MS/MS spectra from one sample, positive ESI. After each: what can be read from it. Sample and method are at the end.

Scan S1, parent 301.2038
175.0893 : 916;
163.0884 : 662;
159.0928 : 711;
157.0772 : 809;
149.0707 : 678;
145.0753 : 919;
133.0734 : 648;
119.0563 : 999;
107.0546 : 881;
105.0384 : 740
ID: Formula: undetermined. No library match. RT 4.0 min.

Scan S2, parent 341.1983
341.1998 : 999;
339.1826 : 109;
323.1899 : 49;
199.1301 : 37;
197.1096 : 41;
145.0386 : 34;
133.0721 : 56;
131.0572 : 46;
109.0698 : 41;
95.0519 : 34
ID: Formula: undetermined. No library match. RT 4.0 min.

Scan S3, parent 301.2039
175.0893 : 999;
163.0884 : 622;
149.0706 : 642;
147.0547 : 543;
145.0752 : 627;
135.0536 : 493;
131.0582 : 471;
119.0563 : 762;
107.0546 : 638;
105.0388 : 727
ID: Formula: undetermined. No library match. RT 4.1 min.

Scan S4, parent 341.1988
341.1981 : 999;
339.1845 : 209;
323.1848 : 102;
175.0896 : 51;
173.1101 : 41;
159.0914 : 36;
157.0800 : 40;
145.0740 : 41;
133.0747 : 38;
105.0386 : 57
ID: By mass alone: 159.0914 C10H11N2+. Formula: undetermined. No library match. RT 4.1 min.

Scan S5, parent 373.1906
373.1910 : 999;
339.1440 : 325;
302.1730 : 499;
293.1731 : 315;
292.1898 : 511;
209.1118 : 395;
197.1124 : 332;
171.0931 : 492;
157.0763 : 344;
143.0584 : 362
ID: By mass alone: 157.0763 C10H9N2+. Formula: undetermined. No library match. RT 4.1 min.

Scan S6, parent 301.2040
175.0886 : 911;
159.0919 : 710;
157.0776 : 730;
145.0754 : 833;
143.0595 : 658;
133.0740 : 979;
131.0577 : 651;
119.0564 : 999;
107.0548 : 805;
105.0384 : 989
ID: By mass alone: 159.0919 C10H11N2+. Formula: undetermined. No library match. RT 4.1 min.

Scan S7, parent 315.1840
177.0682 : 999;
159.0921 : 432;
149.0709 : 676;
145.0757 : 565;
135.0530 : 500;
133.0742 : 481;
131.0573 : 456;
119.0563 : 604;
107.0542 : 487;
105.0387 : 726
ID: By mass alone: 159.0921 C10H11N2+, 145.0757 C9H9N2+. Formula: undetermined. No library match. RT 4.1 min.

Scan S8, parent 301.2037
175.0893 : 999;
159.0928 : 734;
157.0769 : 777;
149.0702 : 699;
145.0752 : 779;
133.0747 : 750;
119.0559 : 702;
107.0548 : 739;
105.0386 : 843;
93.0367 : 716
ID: Formula: undetermined. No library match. RT 4.1 min.

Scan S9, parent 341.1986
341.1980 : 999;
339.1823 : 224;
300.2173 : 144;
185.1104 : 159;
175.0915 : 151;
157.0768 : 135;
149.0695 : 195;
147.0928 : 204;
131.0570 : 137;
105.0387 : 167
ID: Formula: undetermined. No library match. RT 4.1 min.

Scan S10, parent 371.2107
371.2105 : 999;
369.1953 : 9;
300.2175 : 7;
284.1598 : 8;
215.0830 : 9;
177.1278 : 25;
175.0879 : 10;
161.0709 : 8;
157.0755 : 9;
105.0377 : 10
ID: By mass alone: 157.0755 C10H9N2+. Formula: undetermined. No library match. RT 4.2 min.

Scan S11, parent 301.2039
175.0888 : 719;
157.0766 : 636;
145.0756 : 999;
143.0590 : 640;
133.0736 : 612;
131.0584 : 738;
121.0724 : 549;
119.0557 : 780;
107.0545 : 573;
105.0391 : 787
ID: By mass alone: 157.0766 C10H9N2+. Formula: undetermined. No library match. RT 4.2 min.

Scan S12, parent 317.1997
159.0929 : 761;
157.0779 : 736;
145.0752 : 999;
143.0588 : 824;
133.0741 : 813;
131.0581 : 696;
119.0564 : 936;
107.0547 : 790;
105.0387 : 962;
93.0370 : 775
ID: Formula: undetermined. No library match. RT 4.2 min.

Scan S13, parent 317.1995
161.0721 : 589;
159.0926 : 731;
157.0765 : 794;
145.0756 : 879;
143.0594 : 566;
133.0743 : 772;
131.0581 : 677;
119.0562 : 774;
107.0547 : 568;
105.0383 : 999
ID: By mass alone: 157.0765 C10H9N2+, 145.0756 C9H9N2+. Formula: undetermined. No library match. RT 4.2 min.

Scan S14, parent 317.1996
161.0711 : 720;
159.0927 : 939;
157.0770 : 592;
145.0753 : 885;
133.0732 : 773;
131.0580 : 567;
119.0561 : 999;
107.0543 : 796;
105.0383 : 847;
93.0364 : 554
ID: Formula: undetermined. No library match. RT 4.2 min.

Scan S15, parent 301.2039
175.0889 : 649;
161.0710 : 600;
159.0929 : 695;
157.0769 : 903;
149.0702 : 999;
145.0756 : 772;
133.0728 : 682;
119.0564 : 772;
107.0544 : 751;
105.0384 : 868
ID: Formula: undetermined. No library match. RT 4.3 min.

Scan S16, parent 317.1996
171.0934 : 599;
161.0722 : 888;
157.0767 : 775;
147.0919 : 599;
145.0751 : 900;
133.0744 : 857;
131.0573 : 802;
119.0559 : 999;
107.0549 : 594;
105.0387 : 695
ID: By mass alone: 147.0919 C9H11N2+. Formula: undetermined. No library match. RT 4.3 min.

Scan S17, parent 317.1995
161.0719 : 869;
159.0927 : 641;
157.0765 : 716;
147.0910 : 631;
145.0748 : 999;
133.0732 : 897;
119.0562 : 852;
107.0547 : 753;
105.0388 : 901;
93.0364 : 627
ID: By mass alone: 157.0765 C10H9N2+. Formula: undetermined. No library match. RT 4.3 min.

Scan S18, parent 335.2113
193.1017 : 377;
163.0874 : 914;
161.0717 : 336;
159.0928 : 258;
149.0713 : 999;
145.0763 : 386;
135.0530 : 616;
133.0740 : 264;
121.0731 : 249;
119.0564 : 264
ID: By mass alone: 145.0763 C9H9N2+. Formula: undetermined. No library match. RT 4.3 min.

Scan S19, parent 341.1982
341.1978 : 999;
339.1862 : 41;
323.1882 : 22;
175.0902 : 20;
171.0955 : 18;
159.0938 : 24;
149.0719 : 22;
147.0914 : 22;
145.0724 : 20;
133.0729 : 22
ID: Losses from the precursor: H2O to 323.1882. By mass alone: 147.0914 C9H11N2+. Formula: undetermined. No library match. RT 4.3 min.

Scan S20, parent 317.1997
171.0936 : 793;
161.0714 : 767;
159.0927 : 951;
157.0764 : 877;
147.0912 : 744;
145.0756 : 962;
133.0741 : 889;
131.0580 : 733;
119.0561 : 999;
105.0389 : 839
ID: By mass alone: 157.0764 C10H9N2+, 147.0912 C9H11N2+, 145.0756 C9H9N2+. Formula: undetermined. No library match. RT 4.3 min.

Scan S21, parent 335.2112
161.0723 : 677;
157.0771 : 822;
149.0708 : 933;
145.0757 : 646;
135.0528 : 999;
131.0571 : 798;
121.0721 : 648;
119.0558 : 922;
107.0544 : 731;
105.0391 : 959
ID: By mass alone: 145.0757 C9H9N2+. Formula: undetermined. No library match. RT 4.3 min.

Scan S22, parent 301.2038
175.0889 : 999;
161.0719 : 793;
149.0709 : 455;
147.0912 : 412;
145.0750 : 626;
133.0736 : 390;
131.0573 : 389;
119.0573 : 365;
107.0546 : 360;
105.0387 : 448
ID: By mass alone: 147.0912 C9H11N2+. Formula: undetermined. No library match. RT 4.4 min.

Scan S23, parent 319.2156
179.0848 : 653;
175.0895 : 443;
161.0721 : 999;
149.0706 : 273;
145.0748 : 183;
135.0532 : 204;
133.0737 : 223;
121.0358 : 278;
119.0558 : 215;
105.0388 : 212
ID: Formula: undetermined. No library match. RT 4.4 min.

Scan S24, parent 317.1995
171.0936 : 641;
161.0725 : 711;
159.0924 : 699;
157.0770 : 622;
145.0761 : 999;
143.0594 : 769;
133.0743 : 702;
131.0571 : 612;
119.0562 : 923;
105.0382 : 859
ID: By mass alone: 145.0761 C9H9N2+. Formula: undetermined. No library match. RT 4.5 min.

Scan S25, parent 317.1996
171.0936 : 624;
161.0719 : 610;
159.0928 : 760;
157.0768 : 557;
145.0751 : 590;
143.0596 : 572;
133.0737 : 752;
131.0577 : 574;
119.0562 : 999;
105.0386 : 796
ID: Formula: undetermined. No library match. RT 4.5 min.

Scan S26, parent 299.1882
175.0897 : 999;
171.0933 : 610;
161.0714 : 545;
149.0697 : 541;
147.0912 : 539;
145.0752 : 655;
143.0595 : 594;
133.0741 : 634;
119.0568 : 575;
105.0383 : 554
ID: Formula: undetermined. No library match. RT 4.6 min.

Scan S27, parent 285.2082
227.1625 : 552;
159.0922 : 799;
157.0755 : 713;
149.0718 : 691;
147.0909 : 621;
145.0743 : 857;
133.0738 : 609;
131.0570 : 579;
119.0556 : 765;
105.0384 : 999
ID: By mass alone: 159.0922 C10H11N2+, 157.0755 C10H9N2+. Formula: undetermined. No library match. RT 4.6 min.

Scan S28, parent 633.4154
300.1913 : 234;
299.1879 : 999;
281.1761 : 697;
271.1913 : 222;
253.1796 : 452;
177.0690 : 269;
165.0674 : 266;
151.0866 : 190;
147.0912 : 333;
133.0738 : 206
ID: Ion formula C40H57O6+; adduct and structure open. Another ion of the same compound would help confirm this. RT 4.6 min.

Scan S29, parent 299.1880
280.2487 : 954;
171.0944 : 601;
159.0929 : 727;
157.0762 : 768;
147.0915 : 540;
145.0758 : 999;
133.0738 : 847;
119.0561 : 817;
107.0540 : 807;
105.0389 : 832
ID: By mass alone: 157.0762 C10H9N2+, 147.0915 C9H11N2+, 145.0758 C9H9N2+. Formula: undetermined. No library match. RT 4.7 min.

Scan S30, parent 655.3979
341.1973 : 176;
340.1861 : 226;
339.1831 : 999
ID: Ion formula C40H56NaO6+; adduct and structure open. RT 4.7 min.

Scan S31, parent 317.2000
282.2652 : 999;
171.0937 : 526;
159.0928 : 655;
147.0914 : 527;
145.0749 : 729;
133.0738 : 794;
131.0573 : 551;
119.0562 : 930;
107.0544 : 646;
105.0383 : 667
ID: By mass alone: 147.0914 C9H11N2+. Formula: undetermined. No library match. RT 4.7 min.

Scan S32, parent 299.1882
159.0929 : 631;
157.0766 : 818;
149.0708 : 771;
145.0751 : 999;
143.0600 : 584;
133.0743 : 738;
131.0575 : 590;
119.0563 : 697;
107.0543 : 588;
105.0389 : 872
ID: By mass alone: 157.0766 C10H9N2+. Formula: undetermined. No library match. RT 4.7 min.

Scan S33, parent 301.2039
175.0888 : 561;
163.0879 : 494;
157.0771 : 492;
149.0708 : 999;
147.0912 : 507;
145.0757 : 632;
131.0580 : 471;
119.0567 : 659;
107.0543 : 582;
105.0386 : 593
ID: By mass alone: 145.0757 C9H9N2+. Formula: undetermined. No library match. RT 4.7 min.

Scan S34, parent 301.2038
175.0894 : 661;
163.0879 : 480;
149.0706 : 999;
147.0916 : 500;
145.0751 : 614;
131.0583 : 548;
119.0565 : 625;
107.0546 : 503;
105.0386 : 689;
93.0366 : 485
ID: By mass alone: 147.0916 C9H11N2+. Formula: undetermined. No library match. RT 4.8 min.

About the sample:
Sample origin: Sarcophyton trocheliophorum
Acquired on: maXis
Study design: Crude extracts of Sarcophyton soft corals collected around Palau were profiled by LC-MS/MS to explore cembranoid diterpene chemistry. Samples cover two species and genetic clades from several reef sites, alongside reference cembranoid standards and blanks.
Sample: extract: dichloromethane-methanol (1:1); method: C18 reverse phase, ESI positive, maXis; latitude and longitude as deposited: 7.26 N, 134.52 E; material: soft coral crude extract; setting: Short Drop-Off, outer slope
Title: Sarcophyton coral samples from Palau
